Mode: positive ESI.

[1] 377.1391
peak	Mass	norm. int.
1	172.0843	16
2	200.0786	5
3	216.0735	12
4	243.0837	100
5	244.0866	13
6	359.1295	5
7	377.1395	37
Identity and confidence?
No confident formula. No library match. RT = 3.0 min

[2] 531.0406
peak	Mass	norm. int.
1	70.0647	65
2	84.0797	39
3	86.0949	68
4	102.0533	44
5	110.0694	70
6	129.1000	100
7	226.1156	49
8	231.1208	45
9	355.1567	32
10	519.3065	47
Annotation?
Fragments with one fitting formula: 84.0797 C5H10N+, 70.0647 C4H8N+. Commonly read as 84.0797 (lysine or pipecolate immonium), 70.0647 (proline immonium), though other structures fit. No confident formula. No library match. RT = 2.8 min

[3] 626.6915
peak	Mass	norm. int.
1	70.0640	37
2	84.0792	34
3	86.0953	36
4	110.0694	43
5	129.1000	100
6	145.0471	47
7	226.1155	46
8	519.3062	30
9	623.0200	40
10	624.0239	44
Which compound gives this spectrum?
Fragments with one fitting formula: 86.0953 C5H12N+, 70.0640 C4H8N+. Commonly read as 86.0953 (leucine or isoleucine immonium), 70.0640 (proline immonium), though other structures fit. No confident formula. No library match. RT = 2.8 min

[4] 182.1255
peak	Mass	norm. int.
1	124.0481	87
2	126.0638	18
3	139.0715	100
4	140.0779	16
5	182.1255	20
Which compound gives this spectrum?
Neutral losses: C3H6 to 140.0779, C4H8 to 126.0638. No confident formula. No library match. RT = 3.1 min

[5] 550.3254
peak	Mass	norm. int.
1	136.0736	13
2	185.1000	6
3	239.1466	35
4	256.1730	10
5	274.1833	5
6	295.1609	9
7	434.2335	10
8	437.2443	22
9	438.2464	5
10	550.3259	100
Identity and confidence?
No confident formula. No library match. RT = 2.9 min

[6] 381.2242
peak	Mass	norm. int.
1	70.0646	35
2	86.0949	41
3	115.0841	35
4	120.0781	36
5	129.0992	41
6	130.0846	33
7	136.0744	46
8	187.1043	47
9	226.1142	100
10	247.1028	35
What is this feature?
Fragments with one fitting formula: 70.0646 C4H8N+. Commonly read as 70.0646 (proline immonium), though other structures fit. No confident formula. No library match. RT = 3.1 min

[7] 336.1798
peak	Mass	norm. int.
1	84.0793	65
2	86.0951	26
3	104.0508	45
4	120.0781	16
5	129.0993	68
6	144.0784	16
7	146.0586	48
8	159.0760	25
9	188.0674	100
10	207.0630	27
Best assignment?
Fragments with one fitting formula: 86.0951 C5H12N+. Commonly read as 86.0951 (leucine or isoleucine immonium), though other structures fit. No confident formula. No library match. RT = 3.1 min

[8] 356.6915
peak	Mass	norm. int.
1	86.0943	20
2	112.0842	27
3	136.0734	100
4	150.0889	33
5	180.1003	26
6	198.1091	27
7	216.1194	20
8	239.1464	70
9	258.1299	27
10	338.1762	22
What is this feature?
No confident formula. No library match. RT = 2.9 min

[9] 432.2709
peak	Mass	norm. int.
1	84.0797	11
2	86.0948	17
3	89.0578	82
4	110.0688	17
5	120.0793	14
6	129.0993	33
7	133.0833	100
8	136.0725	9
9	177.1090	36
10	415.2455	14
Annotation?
Neutral losses: NH3 to 415.2455. Fragments with one fitting formula: 84.0797 C5H10N+. No confident formula. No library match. RT = 3.2 min

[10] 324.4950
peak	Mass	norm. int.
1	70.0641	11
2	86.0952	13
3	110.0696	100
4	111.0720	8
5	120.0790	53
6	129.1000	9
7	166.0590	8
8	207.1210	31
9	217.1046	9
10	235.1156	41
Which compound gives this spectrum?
Fragments with one fitting formula: 86.0952 C5H12N+, 70.0641 C4H8N+. No confident formula. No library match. RT = 2.8 min

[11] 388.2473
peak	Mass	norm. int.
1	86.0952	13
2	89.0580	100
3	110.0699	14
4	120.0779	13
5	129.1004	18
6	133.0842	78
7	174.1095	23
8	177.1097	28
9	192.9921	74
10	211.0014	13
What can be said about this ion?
Fragments with one fitting formula: 86.0952 C5H12N+. No confident formula. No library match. RT = 3.0 min

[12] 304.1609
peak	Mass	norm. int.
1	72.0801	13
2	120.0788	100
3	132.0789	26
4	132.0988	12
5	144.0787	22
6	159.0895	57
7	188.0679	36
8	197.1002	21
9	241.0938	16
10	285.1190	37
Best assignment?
Fragments with one fitting formula: 72.0801 C4H10N+. No confident formula. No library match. RT = 2.9 min

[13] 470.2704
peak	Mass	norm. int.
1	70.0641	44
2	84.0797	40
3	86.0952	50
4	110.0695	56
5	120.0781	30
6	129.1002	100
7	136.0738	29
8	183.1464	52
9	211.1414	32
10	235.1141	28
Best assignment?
Fragments with one fitting formula: 86.0952 C5H12N+, 84.0797 C5H10N+, 70.0641 C4H8N+. Commonly read as 86.0952 (leucine or isoleucine immonium), 84.0797 (lysine or pipecolate immonium), 70.0641 (proline immonium), though other structures fit. No confident formula. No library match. RT = 2.9 min

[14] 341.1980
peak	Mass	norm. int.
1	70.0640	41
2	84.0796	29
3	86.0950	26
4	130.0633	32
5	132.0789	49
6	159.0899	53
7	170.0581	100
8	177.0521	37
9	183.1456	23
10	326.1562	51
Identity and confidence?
Fragments with one fitting formula: 86.0950 C5H12N+, 84.0796 C5H10N+, 70.0640 C4H8N+. Commonly read as 86.0950 (leucine or isoleucine immonium), 84.0796 (lysine or pipecolate immonium), 70.0640 (proline immonium), though other structures fit. No confident formula. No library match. RT = 3.0 min

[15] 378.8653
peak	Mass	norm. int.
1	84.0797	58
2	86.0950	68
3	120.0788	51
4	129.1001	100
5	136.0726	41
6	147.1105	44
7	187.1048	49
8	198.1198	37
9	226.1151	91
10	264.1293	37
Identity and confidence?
Fragments with one fitting formula: 84.0797 C5H10N+. Commonly read as 84.0797 (lysine or pipecolate immonium), though other structures fit. No confident formula. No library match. RT = 3.1 min

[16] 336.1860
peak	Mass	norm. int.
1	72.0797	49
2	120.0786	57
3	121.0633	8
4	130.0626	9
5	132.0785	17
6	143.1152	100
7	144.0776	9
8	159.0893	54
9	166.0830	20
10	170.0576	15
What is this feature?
Fragments with one fitting formula: 72.0797 C4H10N+. No confident formula. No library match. RT = 3.1 min

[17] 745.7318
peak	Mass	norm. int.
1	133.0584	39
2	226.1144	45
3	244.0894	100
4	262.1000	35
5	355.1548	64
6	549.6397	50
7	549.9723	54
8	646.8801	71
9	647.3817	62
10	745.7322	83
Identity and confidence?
No confident formula. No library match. RT = 2.8 min

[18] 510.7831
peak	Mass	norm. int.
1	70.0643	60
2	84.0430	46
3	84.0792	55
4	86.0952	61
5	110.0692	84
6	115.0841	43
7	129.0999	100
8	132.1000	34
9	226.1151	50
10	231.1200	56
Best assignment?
Fragments with one fitting formula: 86.0952 C5H12N+, 70.0643 C4H8N+. Commonly read as 86.0952 (leucine or isoleucine immonium), 70.0643 (proline immonium), though other structures fit. No confident formula. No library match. RT = 2.8 min

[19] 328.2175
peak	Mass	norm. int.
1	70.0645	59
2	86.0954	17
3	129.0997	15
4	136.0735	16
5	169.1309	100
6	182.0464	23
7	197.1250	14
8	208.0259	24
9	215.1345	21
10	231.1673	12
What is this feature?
Fragments with one fitting formula: 86.0954 C5H12N+, 70.0645 C4H8N+. Commonly read as 86.0954 (leucine or isoleucine immonium), 70.0645 (proline immonium), though other structures fit. No confident formula. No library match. RT = 3.0 min

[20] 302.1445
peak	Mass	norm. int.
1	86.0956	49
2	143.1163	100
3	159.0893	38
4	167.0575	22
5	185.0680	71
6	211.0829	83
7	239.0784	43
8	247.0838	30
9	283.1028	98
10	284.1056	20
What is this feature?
Neutral losses: C3H9NO2 to 211.0829. Fragments with one fitting formula: 86.0956 C5H12N+. Commonly read as 86.0956 (leucine or isoleucine immonium), though other structures fit. No confident formula. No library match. RT = 3.1 min

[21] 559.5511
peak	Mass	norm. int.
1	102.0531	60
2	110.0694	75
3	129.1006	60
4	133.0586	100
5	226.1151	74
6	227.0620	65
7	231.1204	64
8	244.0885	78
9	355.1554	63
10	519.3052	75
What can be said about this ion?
No confident formula. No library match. RT = 2.8 min

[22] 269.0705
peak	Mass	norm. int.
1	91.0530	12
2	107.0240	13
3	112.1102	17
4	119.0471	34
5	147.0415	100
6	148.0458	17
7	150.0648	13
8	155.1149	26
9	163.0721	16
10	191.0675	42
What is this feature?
No confident formula. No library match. RT = 3.1 min

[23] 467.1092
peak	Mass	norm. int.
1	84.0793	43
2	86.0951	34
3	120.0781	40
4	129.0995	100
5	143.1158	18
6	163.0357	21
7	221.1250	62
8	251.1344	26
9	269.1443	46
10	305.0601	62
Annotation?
Fragments with one fitting formula: 86.0951 C5H12N+. Commonly read as 86.0951 (leucine or isoleucine immonium), though other structures fit. No confident formula. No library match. RT = 3.2 min

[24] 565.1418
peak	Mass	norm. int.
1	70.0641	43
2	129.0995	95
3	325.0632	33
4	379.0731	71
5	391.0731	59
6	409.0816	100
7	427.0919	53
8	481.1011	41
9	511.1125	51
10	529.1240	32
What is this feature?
Neutral losses: 2 H2O to 529.1240, 3 H2O to 511.1125. Fragments with one fitting formula: 70.0641 C4H8N+. Commonly read as 70.0641 (proline immonium), though other structures fit. No confident formula. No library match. RT = 3.3 min

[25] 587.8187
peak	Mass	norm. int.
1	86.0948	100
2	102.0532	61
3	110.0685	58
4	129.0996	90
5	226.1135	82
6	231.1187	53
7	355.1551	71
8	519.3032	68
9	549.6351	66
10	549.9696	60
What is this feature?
No confident formula. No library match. RT = 3.2 min

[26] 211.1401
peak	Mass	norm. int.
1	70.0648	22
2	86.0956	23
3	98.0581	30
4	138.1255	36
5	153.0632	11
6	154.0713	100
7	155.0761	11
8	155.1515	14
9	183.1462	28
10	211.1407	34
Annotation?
Neutral losses: CO to 183.1462. Fragments with one fitting formula: 86.0956 C5H12N+, 70.0648 C4H8N+. Commonly read as 86.0956 (leucine or isoleucine immonium), 70.0648 (proline immonium), though other structures fit. No confident formula. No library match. RT = 3.1 min

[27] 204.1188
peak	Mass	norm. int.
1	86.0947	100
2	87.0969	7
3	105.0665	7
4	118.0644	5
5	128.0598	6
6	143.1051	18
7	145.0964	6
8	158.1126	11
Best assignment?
Neutral losses: CH2O2 to 158.1126. No confident formula. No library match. RT = 3.2 min

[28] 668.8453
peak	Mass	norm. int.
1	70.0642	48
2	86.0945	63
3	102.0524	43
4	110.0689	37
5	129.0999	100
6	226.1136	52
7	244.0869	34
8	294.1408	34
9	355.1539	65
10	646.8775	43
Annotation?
Fragments with one fitting formula: 70.0642 C4H8N+. Commonly read as 70.0642 (proline immonium), though other structures fit. No confident formula. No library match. RT = 3.2 min

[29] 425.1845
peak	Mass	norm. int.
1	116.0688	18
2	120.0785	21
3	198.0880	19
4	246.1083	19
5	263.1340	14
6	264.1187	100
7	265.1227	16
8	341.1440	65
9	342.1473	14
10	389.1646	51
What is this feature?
Neutral losses: 2 H2O to 389.1646, C6H10O5 to 263.1340. No confident formula. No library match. RT = 2.9 min

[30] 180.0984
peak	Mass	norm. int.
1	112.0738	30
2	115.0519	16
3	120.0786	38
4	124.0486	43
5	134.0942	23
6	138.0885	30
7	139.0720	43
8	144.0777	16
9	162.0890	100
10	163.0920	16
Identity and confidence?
Neutral losses: 2 H2O to 144.0777, C2H2O to 138.0885. No confident formula. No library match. RT = 3.1 min

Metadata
Source given for the study: food metagenome
MS platform: maXis
Preparation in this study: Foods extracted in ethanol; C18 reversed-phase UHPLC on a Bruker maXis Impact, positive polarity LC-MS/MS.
Study design: Untargeted LC-MS/MS metabolomics of simple and complex foods extracted in ethanol, part of a global food survey (plate 1). Samples were run at different dilutions alongside solvent blanks and standard mixes.
Extract: ethanol
Method: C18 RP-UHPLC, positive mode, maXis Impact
Dose: 1x dilution
Material: food
Title: FOOD Project - Plate 1
